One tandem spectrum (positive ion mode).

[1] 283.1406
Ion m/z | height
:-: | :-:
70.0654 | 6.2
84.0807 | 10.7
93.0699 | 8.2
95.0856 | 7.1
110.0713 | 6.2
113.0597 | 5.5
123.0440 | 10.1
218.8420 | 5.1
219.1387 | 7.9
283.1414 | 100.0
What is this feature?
Likely formula C15H20N2O2 ([M+Na]+, ion C15H20N2NaO2+). Class: Indoles and derivatives. Another ion of the same compound would help confirm this. Estimated probability 0.82. tR 3.5 min.

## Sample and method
Sample origin: Mus musculus
MS platform: Q Exactive
Preparation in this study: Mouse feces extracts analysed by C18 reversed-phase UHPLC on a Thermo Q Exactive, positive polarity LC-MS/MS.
Material: feces
Genotype: wild type
Medium: normal chow diet
Title: SEED - Fpr1
